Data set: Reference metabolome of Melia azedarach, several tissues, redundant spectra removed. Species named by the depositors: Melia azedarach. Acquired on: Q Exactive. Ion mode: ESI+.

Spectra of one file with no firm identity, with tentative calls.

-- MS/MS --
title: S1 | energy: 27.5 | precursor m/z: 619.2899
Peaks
103.0547 Th, 47 [C8H7+]
105.0704 Th, 15 [C8H9+]
131.0494 Th, 100 [C9H7O+]
133.1014 Th, 10 [C10H13+]
157.1015 Th, 15 [C12H13+]
163.0756 Th, 11 [C10H11O2+]
171.1171 Th, 20 [C13H15+]
183.1171 Th, 19 [C14H15+]
185.1329 Th, 17 [C14H17+]
199.1121 Th, 9 [C14H15O+]
213.1276 Th, 26 [C15H17O+]
273.1479 Th, 14
435.2177 Th, 11 [C27H31O5+]
453.2285 Th, 12 [C27H33O6+]
Assignment: Ion C36H43O9+, likely [M+H]+ of C36H42O9; structure open. Likely class: Prenol lipids.
Possible structures for C36H42O9 [M+H]+ (probability): 0.10 COC(=O)CC1C2(C)C3=C(C)C(C4=CCOC4=O)CC3OC2C2OCC3(C)C(O)CC(OC(=O)C=Cc4ccccc4)C1(C)C23; 0.90 none of these

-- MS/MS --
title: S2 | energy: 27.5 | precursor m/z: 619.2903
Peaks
103.0547 Th, 46 [C8H7+]
105.0704 Th, 14 [C8H9+]
131.0493 Th, 100 [C9H7O+]
133.1013 Th, 12 [C10H13+]
157.1014 Th, 13 [C12H13+]
161.0599 Th, 10 [C10H9O2+]
163.0756 Th, 11 [C10H11O2+]
171.1171 Th, 21 [C13H15+]
183.1169 Th, 20 [C14H15+]
185.1326 Th, 16 [C14H17+]
213.1275 Th, 26 [C15H17O+]
273.1480 Th, 12
435.2168 Th, 11 [C27H31O5+]
453.2270 Th, 10 [C27H33O6+]
Assignment: Ion C36H43O9+, likely [M+H]+ of C36H42O9; structure open. Likely class: Prenol lipids.
Possible structures for C36H42O9 [M+H]+ (probability): 0.10 COC(=O)CC1C2(C)C3=C(C)C(C4=CCOC4=O)CC3OC2C2OCC3(C)C(O)CC(OC(=O)C=Cc4ccccc4)C1(C)C23; 0.90 none of these

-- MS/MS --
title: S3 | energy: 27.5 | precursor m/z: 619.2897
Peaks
103.0547 Th, 50 [C8H7+]
105.0704 Th, 14 [C8H9+]
119.0857 Th, 10 [C9H11+]
131.0492 Th, 100 [C9H7O+]
133.1012 Th, 11 [C10H13+]
157.1011 Th, 12 [C12H13+]
161.0597 Th, 10 [C10H9O2+]
171.1169 Th, 21 [C13H15+]
183.1169 Th, 18 [C14H15+]
185.1327 Th, 18 [C14H17+]
213.1275 Th, 26 [C15H17O+]
273.1476 Th, 13
435.2166 Th, 11 [C27H31O5+]
453.2293 Th, 9 [C27H33O6+]
Assignment: Ion C36H43O9+, likely [M+H]+ of C36H42O9; structure open. Likely class: Prenol lipids.
Possible structures for C36H42O9 [M+H]+ (probability): 0.10 COC(=O)CC1C2(C)C3=C(C)C(C4=CCOC4=O)CC3OC2C2OCC3(C)C(O)CC(OC(=O)C=Cc4ccccc4)C1(C)C23; 0.90 none of these

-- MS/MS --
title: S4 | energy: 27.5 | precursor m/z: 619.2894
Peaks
91.0547 Th, 9 [C7H7+]
103.0547 Th, 48 [C8H7+]
105.0704 Th, 12 [C8H9+]
119.0859 Th, 10 [C9H11+]
131.0493 Th, 100 [C9H7O+]
133.1013 Th, 17 [C10H13+]
157.1016 Th, 11 [C12H13+]
171.1171 Th, 15 [C13H15+]
183.1171 Th, 13 [C14H15+]
185.1324 Th, 10 [C14H17+]
213.1275 Th, 15 [C15H17O+]
321.1842 Th, 10
435.2166 Th, 11 [C27H31O5+]
453.2272 Th, 9 [C27H33O6+]
Assignment: Ion C36H43O9+, likely [M+H]+ of C36H42O9; structure open. Likely class: Prenol lipids.
Possible structures for C36H42O9 [M+H]+ (probability): 0.10 COC(=O)CC1C2(C)C3=C(C)C(C4=CCOC4=O)CC3OC2C2OCC3(C)C(O)CC(OC(=O)C=Cc4ccccc4)C1(C)C23; 0.90 none of these

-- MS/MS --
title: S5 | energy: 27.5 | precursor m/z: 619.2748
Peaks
67.0552 Th, 52 [C5H7+]
69.0344 Th, 57 [C4H5O+]
81.0706 Th, 78 [C6H9+]
91.0547 Th, 60 [C7H7+]
93.0704 Th, 69 [C7H9+]
95.0497 Th, 52 [C6H7O+]
95.0860 Th, 58 [C7H11+]
105.0704 Th, 100 [C8H9+]
119.0859 Th, 63 [C9H11+]
157.1015 Th, 57 [C12H13+]
171.1168 Th, 78 [C13H15+]
173.0960 Th, 52 [C12H13O+]
199.1121 Th, 71 [C14H15O+]
309.2417 Th, 54
Assignment: Ion C32H43O12+, likely [M+H]+ of C32H42O12; structure open.

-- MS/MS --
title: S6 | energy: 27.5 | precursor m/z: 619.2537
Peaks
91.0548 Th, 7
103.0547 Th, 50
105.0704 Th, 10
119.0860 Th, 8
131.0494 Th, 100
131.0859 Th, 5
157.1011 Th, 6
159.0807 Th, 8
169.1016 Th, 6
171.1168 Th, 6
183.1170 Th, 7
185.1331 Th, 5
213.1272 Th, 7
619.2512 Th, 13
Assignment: Formula candidates: C35H39O10+, score 0.72. If right, neutral C35H38O10, [M+H]+. Assuming C35H39O10+: main product ions: 213.1272 C15H17O+, 185.1331 C14H17+, 183.1170 C14H15+, 171.1168 C13H15+, 169.1016 C13H13+, 159.0807 C11H11O+, 157.1011 C12H13+, 131.0859 C10H11+, 131.0494 C9H7O+, 119.0860 C9H11+, 105.0704 C8H9+, 103.0547 C8H7+, 91.0548 C7H7+. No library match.

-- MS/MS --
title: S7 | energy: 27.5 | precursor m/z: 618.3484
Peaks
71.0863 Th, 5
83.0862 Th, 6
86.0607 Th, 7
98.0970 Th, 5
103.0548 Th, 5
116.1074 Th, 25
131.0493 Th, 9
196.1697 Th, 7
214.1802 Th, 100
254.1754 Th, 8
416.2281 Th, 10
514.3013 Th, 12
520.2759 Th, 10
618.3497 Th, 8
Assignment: Formula candidates: C30H52NO12+, score 0.76. Assuming C30H52NO12+: peaks explained: 520.2759 C24H42NO11+, 514.3013 C26H44NO9+, 416.2281 C20H34NO8+, 254.1754 C14H24NO3+, 214.1802 C12H24NO2+, 196.1697 C12H22NO+, 131.0493 C9H7O+, 103.0548 C8H7+, 83.0862 C6H11+, 71.0863 C5H11+. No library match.

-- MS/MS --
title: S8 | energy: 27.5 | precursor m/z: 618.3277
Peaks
69.0343 Th, 32 [C4H5O+]
103.0548 Th, 47 [C8H7+]
119.0859 Th, 42 [C9H11+]
131.0495 Th, 100 [C9H7O+]
133.1015 Th, 33 [C10H13+]
147.0807 Th, 84 [C10H11O+]
157.1018 Th, 42 [C12H13+]
161.0965 Th, 40 [C11H13O+]
171.1172 Th, 51 [C13H15+]
185.1331 Th, 39 [C14H17+]
213.1273 Th, 50 [C15H17O+]
419.2230 Th, 44
437.2328 Th, 35 [C27H33O5+]
583.2875 Th, 49
Assignment: Ion formula probably C33H48NO10+.

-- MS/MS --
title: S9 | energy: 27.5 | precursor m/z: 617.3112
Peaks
91.0549 Th, 24 [C7H7+]
93.0705 Th, 23 [C7H9+]
95.0497 Th, 20 [C6H7O+]
105.0340 Th, 72 [C7H5O+]
105.0704 Th, 27 [C8H9+]
107.0860 Th, 24 [C8H11+]
119.0859 Th, 33 [C9H11+]
133.1015 Th, 19 [C10H13+]
157.1016 Th, 19 [C12H13+]
161.0962 Th, 21 [C11H13O+]
317.1894 Th, 20
357.2213 Th, 57 [C26H29O+]
375.2321 Th, 100 [C26H31O2+]
435.2524 Th, 32
Assignment: Ion C37H45O8+, likely [M+H]+ of C37H44O8; structure open.

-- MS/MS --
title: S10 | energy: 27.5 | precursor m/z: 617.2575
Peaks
91.0549 Th, 27 [C7H7+]
103.0547 Th, 53 [C8H7+]
105.0704 Th, 36 [C8H9+]
119.0859 Th, 28 [C9H11+]
131.0493 Th, 100 [C9H7O+]
131.0859 Th, 24 [C10H11+]
143.0855 Th, 23 [C11H11+]
157.1015 Th, 33 [C12H13+]
161.0601 Th, 27 [C10H9O2+]
171.1169 Th, 29 [C13H15+]
199.1118 Th, 28 [C14H15O+]
227.1066 Th, 24 [C15H15O2+]
245.0806 Th, 23 [C14H13O4+]
403.1759 Th, 51 [C22H27O7+]
Assignment: Ion formula probably C30H42NaO12+. The call may need more than this one scan.
Possible structures for C30H42O12 [M+Na]+ (probability): 0.37 CC=C(C)C(=O)OC1C(C)=C2C(C1OC(=O)CCC)C(C)(OC(C)=O)CC(OC(=O)CCC)C1(O)C2OC(=O)C1(C)O; 0.63 none of these

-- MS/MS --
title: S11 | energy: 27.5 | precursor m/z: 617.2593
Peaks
55.0551 Th, 46 [C4H7+]
83.0499 Th, 79 [C5H7O+]
95.0497 Th, 37 [C6H7O+]
105.0704 Th, 42 [C8H9+]
119.0858 Th, 31 [C9H11+]
131.0492 Th, 32 [C9H7O+]
133.0651 Th, 32 [C9H9O+]
157.1014 Th, 31 [C12H13+]
161.0600 Th, 50 [C10H9O2+]
197.0964 Th, 27 [C14H13O+]
199.1117 Th, 35 [C14H15O+]
257.0802 Th, 30
289.0534 Th, 100
303.1221 Th, 26
Assignment: Ion formula probably C32H41O12+.

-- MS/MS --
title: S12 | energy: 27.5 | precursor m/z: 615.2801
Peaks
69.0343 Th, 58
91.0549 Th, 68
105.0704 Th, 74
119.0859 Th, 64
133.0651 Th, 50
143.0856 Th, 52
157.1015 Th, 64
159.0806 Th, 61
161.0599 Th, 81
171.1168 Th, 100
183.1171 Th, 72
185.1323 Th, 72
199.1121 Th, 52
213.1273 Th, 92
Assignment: Formula candidates: C33H43O11+, score 0.76. If right, neutral C33H42O11, [M+H]+. Assuming C33H43O11+: fragments: 213.1273 C15H17O+, 199.1121 C14H15O+, 185.1323 C14H17+, 183.1171 C14H15+, 171.1168 C13H15+, 161.0599 C10H9O2+, 159.0806 C11H11O+, 157.1015 C12H13+, 143.0856 C11H11+, 133.0651 C9H9O+, 119.0859 C9H11+, 105.0704 C8H9+, 91.0549 C7H7+, 69.0343 C4H5O+. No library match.

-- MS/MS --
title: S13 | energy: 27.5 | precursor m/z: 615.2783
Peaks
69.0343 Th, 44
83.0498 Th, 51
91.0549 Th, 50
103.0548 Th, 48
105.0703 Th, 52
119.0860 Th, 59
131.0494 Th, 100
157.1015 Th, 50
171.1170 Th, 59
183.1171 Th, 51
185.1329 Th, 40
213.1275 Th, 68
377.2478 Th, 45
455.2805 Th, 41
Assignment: Small ions: 171.1170 C13H15+, 157.1015 C12H13+, 119.0860 C9H11+, 105.0703 C8H9+, 103.0548 C8H7+, 91.0549 C7H7+, 83.0498 C5H7O+. Commonly read as 91.0549 (benzyl or tropylium), though other structures fit. Formula candidates: C33H43O11+, score 0.10. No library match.

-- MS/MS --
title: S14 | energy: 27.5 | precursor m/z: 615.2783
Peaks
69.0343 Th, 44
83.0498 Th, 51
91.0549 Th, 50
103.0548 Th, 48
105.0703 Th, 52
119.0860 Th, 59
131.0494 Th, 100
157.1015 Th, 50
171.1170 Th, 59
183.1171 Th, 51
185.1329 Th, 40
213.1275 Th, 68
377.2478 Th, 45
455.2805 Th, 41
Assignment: Small ions: 171.1170 C13H15+, 157.1015 C12H13+, 119.0860 C9H11+, 105.0703 C8H9+, 103.0548 C8H7+, 91.0549 C7H7+, 83.0498 C5H7O+. Commonly read as 91.0549 (benzyl or tropylium), though other structures fit. Formula candidates: C33H43O11+, score 0.10. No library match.

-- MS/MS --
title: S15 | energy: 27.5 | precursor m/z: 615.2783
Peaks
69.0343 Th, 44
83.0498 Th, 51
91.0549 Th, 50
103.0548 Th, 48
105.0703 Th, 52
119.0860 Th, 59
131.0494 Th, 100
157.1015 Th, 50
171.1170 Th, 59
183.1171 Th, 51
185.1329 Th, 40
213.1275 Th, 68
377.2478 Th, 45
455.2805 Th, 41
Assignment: Small ions: 171.1170 C13H15+, 157.1015 C12H13+, 119.0860 C9H11+, 105.0703 C8H9+, 103.0548 C8H7+, 91.0549 C7H7+, 83.0498 C5H7O+. Commonly read as 91.0549 (benzyl or tropylium), though other structures fit. Formula candidates: C33H43O11+, score 0.10. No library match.

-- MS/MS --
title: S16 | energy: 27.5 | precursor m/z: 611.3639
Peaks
69.0707 Th, 64 [C5H9+]
81.0706 Th, 94 [C6H9+]
83.0863 Th, 34 [C6H11+]
93.0705 Th, 39 [C7H9+]
95.0861 Th, 100 [C7H11+]
107.0860 Th, 44 [C8H11+]
109.1015 Th, 75 [C8H13+]
121.1015 Th, 39 [C9H13+]
123.1172 Th, 47 [C9H15+]
135.1169 Th, 33 [C10H15+]
149.1327 Th, 31 [C11H17+]
217.1954 Th, 33 [C16H25+]
235.2057 Th, 47 [C16H27O+]
253.2163 Th, 46 [C16H29O2+]
Assignment: Ion formula probably C29H55O13+.

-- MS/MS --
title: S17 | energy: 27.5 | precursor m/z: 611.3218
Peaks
55.0552 Th, 24 [C4H7+]
79.0550 Th, 17 [C6H7+]
81.0342 Th, 17 [C5H5O+]
83.0499 Th, 37 [C5H7O+]
95.0498 Th, 23 [C6H7O+]
105.0704 Th, 23 [C8H9+]
119.0859 Th, 20 [C9H11+]
199.1120 Th, 51 [C14H15O+]
315.1746 Th, 17 [C23H23O+]
355.2057 Th, 38 [C26H27O+]
373.2164 Th, 100 [C26H29O2+]
391.2272 Th, 80 [C26H31O3+]
433.2372 Th, 18 [C28H33O4+]
451.2512 Th, 20
Assignment: Ion C35H47O9+, likely [M+H]+ of C35H46O9; structure open.
Possible structures (probability): 0.34 1-tigloyltrichilinin, CC=C(C)C(=O)OC1CC(OC(C)=O)C2(C)COC3C(O)C4(C)C5=CCC(c6ccoc6)C5(C)C(OC(C)=O)CC4C1(C)C32 as [M+H]+; 0.05 CC(=O)OC1CC2C(C)(C3=CCC(c4ccoc4)C31C)C(OC(=O)C=C(C)C)CC1C(C)(C)OC(=O)CC(OC(C)=O)C12C as [M+H]+; 0.04 Dysoxylin a, CC=C(C)C(=O)OC1C2OCC3(C)C(O)CC(OC(C)=O)C(C)(C23)C2CC(OC(C)=O)C3(C)C(=CCC3C3COC(=O)C3)C12C as [M+H-H2O]+; 0.04 CC=C(C)C(=O)OC1C2OCC3(C)C(OC(C)=O)CC(OC(C)=O)C(C)(C23)C2CC(O)C3(C)C(=CCC3c3ccoc3)C12C as [M+H]+; 0.53 none of these

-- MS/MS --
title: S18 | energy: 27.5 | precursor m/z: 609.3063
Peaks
91.0549 Th, 27 [C7H7+]
105.0340 Th, 47 [C7H5O+]
105.0704 Th, 29 [C8H9+]
145.1013 Th, 30 [C11H13+]
157.1013 Th, 29 [C12H13+]
169.1012 Th, 42 [C13H13+]
171.1169 Th, 38 [C13H15+]
183.1171 Th, 100 [C14H15+]
185.1327 Th, 36 [C14H17+]
195.1171 Th, 37 [C15H15+]
209.1323 Th, 25 [C16H17+]
361.2165 Th, 25 [C25H29O2+]
391.2270 Th, 54 [C26H31O3+]
409.2372 Th, 28 [C26H33O4+]
Assignment: Ion formula probably C35H45O9+.

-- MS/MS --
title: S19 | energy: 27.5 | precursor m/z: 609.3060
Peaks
55.0551 Th, 51 [C4H7+]
83.0499 Th, 100 [C5H7O+]
91.0548 Th, 10 [C7H7+]
105.0705 Th, 8 [C8H9+]
119.0858 Th, 12 [C9H11+]
133.1014 Th, 8 [C10H13+]
135.0805 Th, 10 [C9H11O+]
147.0804 Th, 20 [C10H11O+]
171.1171 Th, 8 [C13H15+]
175.0755 Th, 10 [C11H11O2+]
361.2163 Th, 9 [C25H29O2+]
371.2007 Th, 33 [C26H27O2+]
389.2112 Th, 54 [C26H29O3+]
449.2326 Th, 13 [C28H33O5+]
Assignment: Ion C35H45O9+, likely [M+H]+ of C35H44O9; structure open.

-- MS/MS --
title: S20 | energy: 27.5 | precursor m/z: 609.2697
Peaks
55.0552 Th, 67 [C4H7+]
83.0499 Th, 100 [C5H7O+]
105.0340 Th, 49 [C7H5O+]
105.0704 Th, 63 [C8H9+]
119.0859 Th, 53 [C9H11+]
147.0804 Th, 37 [C10H11O+]
157.1015 Th, 70 [C12H13+]
171.1170 Th, 79 [C13H15+]
183.1172 Th, 79 [C14H15+]
185.1326 Th, 54 [C14H17+]
213.1271 Th, 61 [C15H17O+]
391.1901 Th, 49
409.1997 Th, 47
469.2217 Th, 40
Assignment: [M+H]+ of C34H40O10; a weak lead is COC(=O)CC1C2(C)C3=C(C)C(C4=CC(O)OC4=O)CC3OC2C2OCC3(C)C(O)CC(OC(=O)c4ccccc4)C1(C)C23 or something close to it.

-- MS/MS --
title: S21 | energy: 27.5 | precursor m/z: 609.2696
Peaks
105.0340 Th, 75 [C7H5O+]
105.0704 Th, 67 [C8H9+]
119.0858 Th, 59 [C9H11+]
131.0858 Th, 45 [C10H11+]
149.0963 Th, 43 [C10H13O+]
157.1015 Th, 72 [C12H13+]
159.1169 Th, 44 [C12H15+]
169.1012 Th, 44 [C13H13+]
171.1168 Th, 99 [C13H15+]
183.1168 Th, 81 [C14H15+]
185.1327 Th, 62 [C14H17+]
213.1273 Th, 47 [C15H17O+]
469.2219 Th, 80 [C27H33O7+]
487.2334 Th, 100 [C27H35O8+]
Assignment: Ion formula probably C34H41O10+.

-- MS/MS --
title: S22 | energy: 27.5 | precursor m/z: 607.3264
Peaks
55.0551 Th, 67 [C4H7+]
83.0499 Th, 100 [C5H7O+]
91.0549 Th, 35 [C7H7+]
119.0859 Th, 37 [C9H11+]
133.1014 Th, 25 [C10H13+]
147.0804 Th, 52 [C10H11O+]
157.1013 Th, 25 [C12H13+]
159.0807 Th, 27 [C11H11O+]
161.0964 Th, 42 [C11H13O+]
171.1169 Th, 25 [C13H15+]
313.1587 Th, 24 [C23H21O+]
371.2006 Th, 43 [C26H27O2+]
389.2109 Th, 69 [C26H29O3+]
407.2221 Th, 97 [C26H31O4+]
Assignment: Ion C36H47O8+, likely [M+H]+ of C36H46O8; structure open.

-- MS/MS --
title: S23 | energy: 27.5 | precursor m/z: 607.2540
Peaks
91.0548 Th, 42 [C7H7+]
103.0547 Th, 43 [C8H7+]
105.0340 Th, 90 [C7H5O+]
105.0703 Th, 62 [C8H9+]
117.0704 Th, 32 [C9H9+]
119.0860 Th, 60 [C9H11+]
131.0495 Th, 100 [C9H7O+]
133.1015 Th, 35 [C10H13+]
157.1015 Th, 80 [C12H13+]
159.1169 Th, 56 [C12H15+]
171.1172 Th, 62 [C13H15+]
177.0914 Th, 60 [C11H13O2+]
183.1171 Th, 60 [C14H15+]
421.2012 Th, 51 [C26H29O5+]
Assignment: Ion formula probably C34H39O10+.

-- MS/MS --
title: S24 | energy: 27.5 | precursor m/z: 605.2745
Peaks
91.0549 Th, 21 [C7H7+]
103.0548 Th, 51 [C8H7+]
105.0340 Th, 31 [C7H5O+]
105.0703 Th, 21 [C8H9+]
119.0860 Th, 24 [C9H11+]
131.0493 Th, 100 [C9H7O+]
133.1014 Th, 20 [C10H13+]
169.1014 Th, 20 [C13H13+]
171.1172 Th, 22 [C13H15+]
183.1170 Th, 33 [C14H15+]
357.1849 Th, 25 [C25H25O2+]
369.1851 Th, 27 [C26H25O2+]
387.1958 Th, 50 [C26H27O3+]
405.2065 Th, 30 [C26H29O4+]
Assignment: Ion C35H41O9+, likely [M+H]+ of C35H40O9; structure open.

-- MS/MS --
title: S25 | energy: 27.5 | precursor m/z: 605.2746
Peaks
103.0548 Th, 50 [C8H7+]
105.0704 Th, 22 [C8H9+]
131.0493 Th, 100 [C9H7O+]
157.1013 Th, 15 [C12H13+]
171.1171 Th, 16 [C13H15+]
194.1092 Th, 13 [C15H14+•]
195.0654 Th, 13 [C10H11O4+]
209.1326 Th, 38 [C16H17+]
225.1275 Th, 13 [C16H17O+]
227.1433 Th, 17 [C16H19O+]
243.1384 Th, 32 [C16H19O2+]
421.2019 Th, 22 [C26H29O5+]
439.2103 Th, 15
605.2732 Th, 19 [C35H41O9+ (precursor)]
Assignment: Ion formula probably C35H41O9+.

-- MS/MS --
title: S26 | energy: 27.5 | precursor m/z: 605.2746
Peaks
91.0549 Th, 21 [C7H7+]
103.0548 Th, 52 [C8H7+]
105.0704 Th, 28 [C8H9+]
119.0859 Th, 24 [C9H11+]
131.0493 Th, 100 [C9H7O+]
133.1015 Th, 17 [C10H13+]
157.1015 Th, 26 [C12H13+]
171.1167 Th, 25 [C13H15+]
183.1171 Th, 31 [C14H15+]
185.1328 Th, 16 [C14H17+]
213.1274 Th, 19 [C15H17O+]
403.1910 Th, 16 [C26H27O4+]
421.2021 Th, 22 [C26H29O5+]
439.2129 Th, 18 [C26H31O6+]
Assignment: Ion C35H41O9+, likely [M+H]+ of C35H40O9; structure open.

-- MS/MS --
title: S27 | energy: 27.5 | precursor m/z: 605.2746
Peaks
83.0499 Th, 26 [C5H7O+]
91.0549 Th, 27 [C7H7+]
105.0339 Th, 100 [C7H5O+]
105.0704 Th, 28 [C8H9+]
119.0858 Th, 30 [C9H11+]
131.0492 Th, 30 [C9H7O+]
147.0806 Th, 45 [C10H11O+]
157.1013 Th, 26 [C12H13+]
159.0807 Th, 26 [C11H11O+]
161.0963 Th, 26 [C11H13O+]
171.1168 Th, 35 [C13H15+]
185.1326 Th, 26 [C14H17+]
387.1959 Th, 28 [C26H27O3+]
405.2063 Th, 43 [C26H29O4+]
Assignment: [M+H]+ of C35H40O9; a weak lead is 1-O-Deacetylohchinolide A, CC(=O)OC1CC(O)C2(C)C3C(OCC13C)C(OC(=O)c1ccccc1)C1(C)C3=C(C)C(c4ccoc4)CC3OC(=O)CC12 or something close to it. Likely class: Prenol lipids.

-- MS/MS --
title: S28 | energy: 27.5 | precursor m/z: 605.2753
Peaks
91.0549 Th, 21 [C7H7+]
95.0498 Th, 19 [C6H7O+]
105.0340 Th, 100 [C7H5O+]
119.0860 Th, 20 [C9H11+]
147.0805 Th, 48 [C10H11O+]
159.0807 Th, 27 [C11H11O+]
161.0963 Th, 30 [C11H13O+]
171.1169 Th, 36 [C13H15+]
185.1324 Th, 21 [C14H17+]
213.1274 Th, 26 [C15H17O+]
231.1379 Th, 21 [C15H19O2+]
387.1958 Th, 31 [C26H27O3+]
405.2066 Th, 38 [C26H29O4+]
423.2171 Th, 20 [C26H31O5+]
Assignment: [M+H]+ of C35H40O9; a weak lead is 1-O-Deacetylohchinolide A, CC(=O)OC1CC(O)C2(C)C3C(OCC13C)C(OC(=O)c1ccccc1)C1(C)C3=C(C)C(c4ccoc4)CC3OC(=O)CC12 or something close to it. Likely class: Prenol lipids.

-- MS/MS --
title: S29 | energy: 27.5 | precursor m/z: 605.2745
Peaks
91.0550 Th, 18 [C7H7+]
105.0340 Th, 100 [C7H5O+]
119.0860 Th, 20 [C9H11+]
131.0858 Th, 17 [C10H11+]
133.1015 Th, 17 [C10H13+]
147.0806 Th, 48 [C10H11O+]
157.1012 Th, 20 [C12H13+]
159.0806 Th, 24 [C11H11O+]
161.0962 Th, 26 [C11H13O+]
171.1166 Th, 25 [C13H15+]
213.1273 Th, 18 [C15H17O+]
231.1376 Th, 19
387.1962 Th, 25 [C26H27O3+]
405.2064 Th, 31 [C26H29O4+]
Assignment: [M+H]+ of C35H40O9; a weak lead is 1-O-Deacetylohchinolide A, CC(=O)OC1CC(O)C2(C)C3C(OCC13C)C(OC(=O)c1ccccc1)C1(C)C3=C(C)C(c4ccoc4)CC3OC(=O)CC12 or something close to it. Likely class: Prenol lipids.
